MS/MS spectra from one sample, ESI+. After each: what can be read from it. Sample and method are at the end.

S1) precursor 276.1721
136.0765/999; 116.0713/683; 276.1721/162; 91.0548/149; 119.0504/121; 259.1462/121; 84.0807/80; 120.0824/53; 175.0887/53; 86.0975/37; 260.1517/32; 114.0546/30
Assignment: C15H22N3O2+; most likely C15H21N3O2 as [M+H]+. No structure assigned. Confidence 0.71. tR 0.6 min.
Peaks: 84.0807 C5H10N+; 91.0548 C7H7+; 116.0713 C5H10NO2+; 136.0765 C8H10NO+; 276.1721 C15H22N3O2+ precursor
Chance of each structure for C15H21N3O2 [M+H]+: 3-(4-aminobutyl)-6-benzylpiperazine-2,5-dione, NCCCCC1NC(=O)C(Cc2ccccc2)NC1=O, p=0.22; CC(C)C1(C)N=C(C(N)Cc2ccc(O)cc2)NC1=O, p=0.06; other, p=0.72

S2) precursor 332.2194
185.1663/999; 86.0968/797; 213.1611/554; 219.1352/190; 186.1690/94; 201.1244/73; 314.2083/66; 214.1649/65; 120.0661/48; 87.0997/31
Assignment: C15H30N3O5+; most likely C15H29N3O5 as [M+H]+. No structure assigned. Class: Polypeptides. Confidence 0.97. tR 0.7 min.
Peaks: 86.0968 C5H12N+; 120.0661 C4H10NO3+; 201.1244 C9H17N2O3+; 213.1611 C11H21N2O2+; 219.1352 C9H19N2O4+; 314.2083 C15H28N3O4+ (loss of H2O)
Chance of each structure for C15H29N3O5 [M+H]+: Leu-Val-Thr, CC(C)CC(N)C(=O)NC(C(=O)NC(C(=O)O)C(C)O)C(C)C, p=0.09; Val-Leu-Thr, CC(C)CC(NC(=O)C(N)C(C)C)C(=O)NC(C(=O)O)C(C)O, p=0.05; Ile-Val-Thr, CCC(C)C(N)C(=O)NC(C(=O)NC(C(=O)O)C(C)O)C(C)C, p=0.04; other, p=0.82

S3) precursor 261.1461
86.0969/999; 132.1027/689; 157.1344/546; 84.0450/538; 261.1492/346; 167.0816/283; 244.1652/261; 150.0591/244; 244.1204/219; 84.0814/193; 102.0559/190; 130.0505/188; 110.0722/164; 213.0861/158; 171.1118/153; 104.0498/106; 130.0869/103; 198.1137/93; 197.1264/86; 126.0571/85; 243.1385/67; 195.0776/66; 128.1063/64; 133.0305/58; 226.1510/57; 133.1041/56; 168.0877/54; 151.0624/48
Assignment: Tentatively gamma-Glutamylleucine, CC(C)CC(NC(=O)CCC(N)C(=O)O)C(=O)O or a related isomer (C11H20N2O5, [M+H]+). Confidence 0.64. tR 1.0 min.
Peaks: 84.0450 C4H6NO+; 84.0814 C5H10N+; 86.0969 C5H12N+; 102.0559 C4H8NO2+; 104.0498 C7H6N+; 128.1063 C7H14NO+; 130.0505 C5H8NO3+; 130.0869 C6H12NO2+; 132.1027 C6H14NO2+; 157.1344 C8H17N2O+; 167.0816 C8H11N2O2+ (loss of C3H10O3); 171.1118 C8H15N2O2+ (loss of C3H6O3); 195.0776 C9H11N2O3+ (loss of C2H10O2); 198.1137 C10H16NO3+ (loss of CH5NO2); 213.0861 C9H13N2O4+ (loss of C2H8O)
Chance of each structure for C11H20N2O5 [M+H]+: gamma-Glutamylleucine, CC(C)CC(NC(=O)CCC(N)C(=O)O)C(=O)O, p=0.36; gamma-Glu-Ile, CCC(C)C(NC(=O)CCC(N)C(=O)O)C(=O)O, p=0.11; 2-[[(4S)-4-amino-4-carboxybutanoyl]amino]hexanoic acid, CCCCC(NC(=O)CCC(N)C(=O)O)C(=O)O, p=0.03; other, p=0.50

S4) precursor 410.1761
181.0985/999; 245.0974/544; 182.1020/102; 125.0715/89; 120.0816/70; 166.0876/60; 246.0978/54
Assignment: C19H28N3O5S+; most likely C19H27N3O5S as [M+H]+. No structure assigned. tR 0.5 min.

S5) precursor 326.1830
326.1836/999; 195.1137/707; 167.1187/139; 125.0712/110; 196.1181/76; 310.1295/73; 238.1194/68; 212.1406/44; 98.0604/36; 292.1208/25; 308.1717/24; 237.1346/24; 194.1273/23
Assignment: C14H24N5O4+; most likely C14H23N5O4 as [M+H]+. No structure assigned. Class: Carboxylic acids and derivatives. Confidence 0.84. tR 0.6 min.
Peaks: 98.0604 C5H8NO+; 125.0712 C6H9N2O+; 167.1187 C9H15N2O+; 195.1137 C10H15N2O2+; 238.1194 C11H16N3O3+ (loss of C3H8N2O); 326.1836 C14H24N5O4+ precursor

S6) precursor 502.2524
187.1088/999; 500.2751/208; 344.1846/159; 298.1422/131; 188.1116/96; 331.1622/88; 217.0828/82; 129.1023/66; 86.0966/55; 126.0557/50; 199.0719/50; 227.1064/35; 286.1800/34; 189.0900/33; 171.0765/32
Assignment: C21H36N5O9+; most likely C21H35N5O9 as [M+H]+. No structure assigned. Class: Polypeptides. A better scan would help confirm this. Confidence 0.84. tR 1.0 min.
Peaks: 86.0966 C5H12N+; 126.0557 C6H8NO2+; 129.1023 C6H13N2O+; 187.1088 C8H15N2O3+; 199.0719 C8H11N2O4+; 217.0828 C8H13N2O5+; 298.1422 C18H20NO3+; 331.1622 C13H23N4O6+
Chance of each structure for C21H35N5O9 [M+H]+: CC(N)C(=O)NC(CO)C(=O)N1CCCC1C(=O)NC(CCC(=O)O)C(=O)NC(C(=O)O)C(C)C (in silico), p=0.15; other, p=0.85

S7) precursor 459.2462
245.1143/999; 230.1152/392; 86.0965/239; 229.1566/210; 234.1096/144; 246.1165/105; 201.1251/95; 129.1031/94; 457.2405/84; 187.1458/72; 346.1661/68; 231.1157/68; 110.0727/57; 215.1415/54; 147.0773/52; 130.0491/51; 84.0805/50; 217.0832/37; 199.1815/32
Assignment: Low-mass fragments fit 129.1031 C6H13N2O+, 86.0965 C5H12N+, 84.0805 C5H10N+. Possible markers: 86.0965 (leucine or isoleucine immonium). tR 0.7 min.

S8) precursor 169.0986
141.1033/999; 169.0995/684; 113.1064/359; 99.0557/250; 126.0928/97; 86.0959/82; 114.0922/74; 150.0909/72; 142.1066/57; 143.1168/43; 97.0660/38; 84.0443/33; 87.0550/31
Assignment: Precursor loses CO to 141.1033. Low-mass fragments fit 141.1033 C7H13N2O+, 114.0922 C6H12NO+, 99.0557 C4H7N2O+, 86.0959 C5H12N+. Ranked ion formulas (unconfirmed): C8H13N2O2+, score 0.14. tR 1.1 min.

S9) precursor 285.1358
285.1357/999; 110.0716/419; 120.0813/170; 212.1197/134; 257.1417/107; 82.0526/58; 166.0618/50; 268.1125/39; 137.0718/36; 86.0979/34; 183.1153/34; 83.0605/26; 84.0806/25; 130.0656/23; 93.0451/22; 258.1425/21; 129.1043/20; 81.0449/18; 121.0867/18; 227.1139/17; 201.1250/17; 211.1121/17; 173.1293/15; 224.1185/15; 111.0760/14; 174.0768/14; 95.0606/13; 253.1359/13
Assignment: Tentatively CYCLO(-HIS-PHE), O=C1NC(Cc2cnc[nH]2)C(=O)NC1Cc1ccccc1 or a related isomer (C15H16N4O2, [M+H]+). Class: Carboxylic acids and derivatives. Confidence 0.69. tR 0.7 min.
Peaks: 81.0449 C4H5N2+; 83.0605 C4H7N2+; 84.0806 C5H10N+; 93.0451 C5H5N2+; 110.0716 C5H8N3+; 120.0813 C8H10N+; 130.0656 C9H8N+; 137.0718 C7H9N2O+; 166.0618 C7H8N3O2+; 285.1357 C15H17N4O2+ precursor
Chance of each structure: CYCLO(-HIS-PHE), O=C1NC(Cc2cnc[nH]2)C(=O)NC1Cc1ccccc1 as [M+H]+, p=0.69; Phe-his, NC(Cc1ccccc1)C(=O)NC(Cc1cnc[nH]1)C(=O)O as [M+H-H2O]+, p=0.09; other, p=0.22

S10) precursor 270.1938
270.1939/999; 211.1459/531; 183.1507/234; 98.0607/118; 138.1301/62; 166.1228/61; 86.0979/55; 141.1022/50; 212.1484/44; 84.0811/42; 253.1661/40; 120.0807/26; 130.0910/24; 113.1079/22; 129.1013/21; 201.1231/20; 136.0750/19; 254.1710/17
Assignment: Best ion formula, uncertain: C12H24N5O2+. A better scan would help confirm this. tR 0.7 min.

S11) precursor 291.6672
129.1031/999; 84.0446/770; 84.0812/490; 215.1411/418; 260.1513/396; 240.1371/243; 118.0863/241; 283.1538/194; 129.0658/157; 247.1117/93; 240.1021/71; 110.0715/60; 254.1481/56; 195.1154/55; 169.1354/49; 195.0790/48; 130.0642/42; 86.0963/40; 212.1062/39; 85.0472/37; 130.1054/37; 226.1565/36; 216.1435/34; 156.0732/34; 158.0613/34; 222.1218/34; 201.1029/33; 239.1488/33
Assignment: Low-mass fragments fit 84.0812 C5H10N+, 84.0446 C4H6NO+. Possible markers: 84.0812 (lysine or pipecolate immonium), 84.0446 (glutamate or glutamine fragment). tR 0.7 min.

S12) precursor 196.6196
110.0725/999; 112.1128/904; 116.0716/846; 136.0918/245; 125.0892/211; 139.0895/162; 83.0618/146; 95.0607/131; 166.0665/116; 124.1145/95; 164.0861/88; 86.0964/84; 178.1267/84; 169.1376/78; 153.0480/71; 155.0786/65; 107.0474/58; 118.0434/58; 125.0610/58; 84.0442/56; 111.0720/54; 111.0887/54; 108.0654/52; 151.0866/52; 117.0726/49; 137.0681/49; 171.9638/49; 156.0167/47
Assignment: No confident match or formula. tR 1.1 min.

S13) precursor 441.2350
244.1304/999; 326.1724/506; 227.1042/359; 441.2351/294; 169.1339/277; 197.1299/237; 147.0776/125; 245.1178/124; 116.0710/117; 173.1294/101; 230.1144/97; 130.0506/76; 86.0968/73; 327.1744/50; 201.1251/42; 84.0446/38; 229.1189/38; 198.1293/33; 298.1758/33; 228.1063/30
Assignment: C20H33N4O7+; most likely C20H32N4O7 as [M+H]+. No structure assigned. Confidence 0.82. tR 0.9 min.
Peaks: 86.0968 C5H12N+; 116.0710 C5H10NO2+; 130.0506 C5H8NO3+; 169.1339 C9H17N2O+; 173.1294 C8H17N2O2+; 197.1299 C10H17N2O2+; 227.1042 C10H15N2O4+; 230.1144 C9H16N3O4+; 244.1304 C10H18N3O4+; 245.1178 C15H17O3+; 326.1724 C15H24N3O5+; 441.2351 C20H33N4O7+ precursor
Chance of each structure for C20H32N4O7 [M+H]+: CC(C)C(NC(=O)C1CCCN1)C(=O)NC(CCC(=O)O)C(=O)N1CCCC1C(=O)O (in silico), p=0.11; other, p=0.89

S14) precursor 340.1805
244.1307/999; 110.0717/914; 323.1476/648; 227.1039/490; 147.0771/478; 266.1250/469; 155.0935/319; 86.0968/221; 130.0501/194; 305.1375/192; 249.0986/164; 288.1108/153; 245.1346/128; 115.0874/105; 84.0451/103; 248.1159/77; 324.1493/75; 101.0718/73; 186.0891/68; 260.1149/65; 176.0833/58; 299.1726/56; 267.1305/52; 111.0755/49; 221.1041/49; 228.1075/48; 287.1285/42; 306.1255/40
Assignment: Low-mass fragments fit 130.0501 C5H8NO3+, 115.0874 C5H11N2O+, 101.0718 C4H9N2O+, 86.0968 C5H12N+, 84.0451 C4H6NO+. Possible markers: 86.0968 (leucine or isoleucine immonium). tR 0.7 min.

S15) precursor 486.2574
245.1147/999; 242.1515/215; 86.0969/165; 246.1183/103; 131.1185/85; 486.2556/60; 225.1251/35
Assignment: Best ion formula, uncertain: C21H36N5O8+. Confidence 0.82. tR 0.7 min.
Peaks: 86.0969 C5H12N+; 131.1185 C6H15N2O+; 245.1147 C10H17N2O5+; 486.2556 C21H36N5O8+ precursor

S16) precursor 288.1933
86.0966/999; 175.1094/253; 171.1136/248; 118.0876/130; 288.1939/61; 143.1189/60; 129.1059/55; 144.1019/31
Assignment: Tentatively Ile-Gly-Val, CCC(C)C(N)C(=O)NCC(=O)NC(C(=O)O)C(C)C or a related isomer (C13H25N3O4, [M+H]+). Class: Polypeptides. Confidence 0.54. tR 1.1 min.
Peaks: 86.0966 C5H12N+; 143.1189 C7H15N2O+; 171.1136 C8H15N2O2+; 175.1094 C10H13N3+•; 288.1939 C13H26N3O4+ precursor
Chance of each structure for C13H25N3O4 [M+H]+: Ile-Gly-Val, CCC(C)C(N)C(=O)NCC(=O)NC(C(=O)O)C(C)C, p=0.54; Leu-Gly-Val, CC(C)CC(N)C(=O)NCC(=O)NC(C(=O)O)C(C)C, p=0.06; other, p=0.40

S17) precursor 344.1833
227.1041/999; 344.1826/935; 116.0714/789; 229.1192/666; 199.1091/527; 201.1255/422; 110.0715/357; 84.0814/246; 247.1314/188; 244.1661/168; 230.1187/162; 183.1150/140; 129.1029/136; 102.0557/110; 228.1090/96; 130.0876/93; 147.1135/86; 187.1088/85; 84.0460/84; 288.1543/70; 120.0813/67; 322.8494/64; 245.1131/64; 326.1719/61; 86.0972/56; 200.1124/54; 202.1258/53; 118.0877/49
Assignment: Tentatively Val-Glu-Pro, CC(C)C(N)C(=O)NC(CCC(=O)O)C(=O)N1CCCC1C(=O)O or a related isomer (C15H25N3O6, [M+H]+). Confidence 0.58. tR 0.5 min.
Peaks: 84.0814 C5H10N+; 86.0972 C5H12N+; 102.0557 C4H8NO2+; 110.0715 C5H8N3+; 116.0714 C5H10NO2+; 120.0813 C8H10N+; 129.1029 C6H13N2O+; 147.1135 C6H15N2O2+; 187.1088 C8H15N2O3+; 199.1091 C9H15N2O3+; 201.1255 C12H15N3+•; 227.1041 C10H15N2O4+; 229.1192 C10H17N2O4+; 230.1187 C14H16NO2+; 244.1661 C11H22N3O3+; 245.1131 C10H17N2O5+ (loss of C5H9NO); 247.1314 C13H17N3O2+•; 288.1543 C12H22N3O5+ (loss of C3H4O); 326.1719 C15H24N3O5+ (loss of H2O); 344.1826 C15H26N3O6+ precursor
Chance of each structure for C15H25N3O6 [M+H]+: Val-Glu-Pro, CC(C)C(N)C(=O)NC(CCC(=O)O)C(=O)N1CCCC1C(=O)O, p=0.58; Glu-Val-Pro, CC(C)C(NC(=O)C(N)CCC(=O)O)C(=O)N1CCCC1C(=O)O, p=0.07; other, p=0.35

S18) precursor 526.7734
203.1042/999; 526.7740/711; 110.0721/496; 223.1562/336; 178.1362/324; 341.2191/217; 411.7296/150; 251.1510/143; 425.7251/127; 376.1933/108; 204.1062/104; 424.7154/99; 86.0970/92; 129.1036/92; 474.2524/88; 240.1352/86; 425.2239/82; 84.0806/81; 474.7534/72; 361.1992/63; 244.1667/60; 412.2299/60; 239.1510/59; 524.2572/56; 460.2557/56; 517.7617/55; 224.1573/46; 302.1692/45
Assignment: Low-mass fragments fit 86.0970 C5H12N+, 84.0806 C5H10N+. tR 0.7 min.

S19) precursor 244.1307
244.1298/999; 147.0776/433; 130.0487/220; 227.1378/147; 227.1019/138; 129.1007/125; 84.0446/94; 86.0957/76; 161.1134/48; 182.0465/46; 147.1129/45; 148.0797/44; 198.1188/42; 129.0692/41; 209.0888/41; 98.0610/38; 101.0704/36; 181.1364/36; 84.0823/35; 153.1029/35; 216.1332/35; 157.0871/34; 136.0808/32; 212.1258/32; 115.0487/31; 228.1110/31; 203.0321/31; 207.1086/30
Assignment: Composition C10H18N3O4+; not identified further. A better scan would help confirm this. tR 1.1 min.

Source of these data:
Organism: Escherichia coli
MS platform: maXis 4G
Preparation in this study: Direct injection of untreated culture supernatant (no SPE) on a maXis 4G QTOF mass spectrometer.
Sample metadata: method: direct injection, maXis 4G; extract: untreated, no SPE; material: culture supernatant; setting: American Gut bloom isolates
Project: AMG Bloom Attack untreated supernatant
Tags: bloom, bacteria, cultures
Accession: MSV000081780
